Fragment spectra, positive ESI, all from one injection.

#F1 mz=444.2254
53.0635 5
105.0708 5 C8H9+
121.1018 5 C9H13+
130.0657 19 C9H8N+
148.0739 29 C7H11NNaO+
149.0970 9 C10H13O+
157.1015 5 C12H13+
190.0854 5
202.0841 90 C10H13NNaO2+
203.0875 5
315.1678 50 C16H24N2NaO3+
327.1675 9 C17H24N2NaO3+
373.2030 5
444.2263 100 C25H31N3NaO3+ precursor
ID: Ion formula probably C25H31N3NaO3+. Retention time: 4.9 min.

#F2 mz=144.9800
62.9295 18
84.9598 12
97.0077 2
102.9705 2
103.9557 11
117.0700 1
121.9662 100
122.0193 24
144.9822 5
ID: Reads as inorganic or metal-containing ion. Retention time: 5.0 min.

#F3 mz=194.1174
58.0657 18 C3H8N+
71.9522 21
105.0699 1
107.0492 4 C7H7O+ (loss of C4H9NO)
111.9683 10
112.9667 3
112.9783 9
129.9790 4
130.9890 9
133.1015 2
135.0441 63 C8H7O2+ (loss of C3H9N)
136.0474 3
147.1169 3
194.1177 100 C11H16NO2+ precursor
ID: Ion C11H16NO2+, likely [M]+ of C11H16NO2; structure open. Retention time: 4.7 min.
Candidates for C11H16NO2 [M]+, with the chance of each: (4-carboxyphenyl)methyl-trimethylazanium, C[N+](C)(C)Cc1ccc(C(=O)O)cc1 48%; (3-carboxyphenyl)methyl-trimethylazanium, C[N+](C)(C)Cc1cccc(C(=O)O)c1 3%; none of these 49%

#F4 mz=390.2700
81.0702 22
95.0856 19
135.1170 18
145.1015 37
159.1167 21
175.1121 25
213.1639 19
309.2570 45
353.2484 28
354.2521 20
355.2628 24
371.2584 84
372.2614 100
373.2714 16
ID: Low-mass fragments fit 159.1167 C12H15+, 145.1015 C11H13+, 135.1170 C10H15+, 95.0856 C7H11+, 81.0702 C6H9+. Retention time: 4.9 min.

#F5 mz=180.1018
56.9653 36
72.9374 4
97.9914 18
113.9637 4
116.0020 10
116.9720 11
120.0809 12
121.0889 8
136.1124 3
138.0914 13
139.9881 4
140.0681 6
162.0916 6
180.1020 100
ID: Ion formula C10H14NO2+; adduct and structure open. Retention time: 4.9 min.

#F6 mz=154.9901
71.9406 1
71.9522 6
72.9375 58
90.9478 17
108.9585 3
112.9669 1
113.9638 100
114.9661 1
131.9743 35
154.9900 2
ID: Reads as inorganic or metal-containing ion. Retention time: 4.8 min.

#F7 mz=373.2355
81.0701 20 C6H9+
95.0857 9 C7H11+
119.0851 8 C9H11+
135.1168 7 C10H15+
147.1170 10 C11H15+
159.1170 24 C12H15+
161.1323 9 C12H17+
186.1314 9
227.1808 8
337.2530 9
354.2513 9
355.1888 10
355.2653 50
373.2363 100 C21H34NaO4+ precursor
ID: Ion formula probably C21H34NaO4+. Retention time: 4.8 min.
Candidates for C21H34O4 [M+Na]+, with the chance of each: Tetrahydrocorticosterone, CC12CC(O)C3C(CCC4CC(O)CCC43C)C1CCC2C(=O)CO 38%; none of these 62%

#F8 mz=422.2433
81.0698 3
95.0853 2
108.0806 2
130.0652 100 C9H8N+
131.0686 4
133.1010 2
150.0907 2
168.1021 35 C9H14NO2+
180.1019 23 C10H14NO2+
199.1477 2
251.1785 2
275.1744 2
293.1859 17 C16H25N2O3+
405.2651 4
ID: Ion C25H32N3O3+, likely [M+H]+ of C25H31N3O3; structure open. Retention time: 4.9 min.

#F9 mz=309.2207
81.0702 8 C6H9+
93.0700 6 C7H9+
95.0853 6 C7H11+
151.1124 6 C10H15O+
157.1011 6 C12H13+
159.1169 17 C12H15+
185.1327 10 C14H17+
211.1483 16 C16H19+ (loss of C6H10O)
225.1640 6 C17H21+ (loss of C5H8O)
251.1799 22 C19H23+ (loss of C3H6O)
263.1811 6
281.2261 8 C21H29+ (loss of CO)
291.2127 39
309.2225 100 C22H29O+ precursor
ID: Ion formula probably C22H29O+. Possibly formed in the source. Retention time: 4.7 min.

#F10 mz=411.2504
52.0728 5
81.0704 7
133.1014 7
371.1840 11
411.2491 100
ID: Ion formula probably C24H36NaO4+. A better scan would help confirm this. Retention time: 4.9 min.

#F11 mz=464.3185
75.0267 100 C3H7S+
92.0530 44 C3H10NS+
107.0855 10 C8H11+
108.0479 37 C3H10NOS+
145.1005 9 C11H13+
147.1174 10 C11H15+
159.1174 7 C12H15+
191.0285 6
315.0884 6
337.2515 8
361.7888 7
382.3095 9 C26H40NO+ (loss of CH6O2S)
416.3199 6
424.9822 7
ID: Ion formula probably C27H46NO3S+. Class: Steroids and steroid derivatives. Retention time: 4.9 min.

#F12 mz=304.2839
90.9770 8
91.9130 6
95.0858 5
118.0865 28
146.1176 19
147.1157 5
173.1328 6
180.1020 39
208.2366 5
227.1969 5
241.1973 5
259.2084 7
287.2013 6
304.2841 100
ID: Ion formula probably C17H38NO3+. A better scan would help confirm this. Retention time: 4.7 min.

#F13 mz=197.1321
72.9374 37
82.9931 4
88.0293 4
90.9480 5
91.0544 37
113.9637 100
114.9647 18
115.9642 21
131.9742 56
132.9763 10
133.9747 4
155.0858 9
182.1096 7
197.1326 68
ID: Ion formula probably C15H17+. A better scan would help confirm this. Much of the strong signal is not assigned to this ion. Retention time: 4.7 min.

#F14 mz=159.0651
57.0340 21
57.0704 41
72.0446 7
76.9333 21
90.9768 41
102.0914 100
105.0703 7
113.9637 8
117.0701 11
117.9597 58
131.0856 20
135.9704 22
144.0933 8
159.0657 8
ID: Ion formula probably C7H11O4+. The call may need more than this one scan. Retention time: 4.8 min.

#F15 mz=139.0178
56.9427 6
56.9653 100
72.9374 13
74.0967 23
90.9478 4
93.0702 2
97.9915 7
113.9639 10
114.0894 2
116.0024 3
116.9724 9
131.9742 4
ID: Reads as inorganic or metal-containing ion. Retention time: 4.8 min.

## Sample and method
Organism: Rattus norvegicus
Mass spectrometer: Q Exactive
Preparation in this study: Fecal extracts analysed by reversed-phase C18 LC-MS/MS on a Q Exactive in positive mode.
Treatment: control diet
Material: feces
Setting: chronic disruption of rhythms
Study: ONR Primary - Rat - fecal
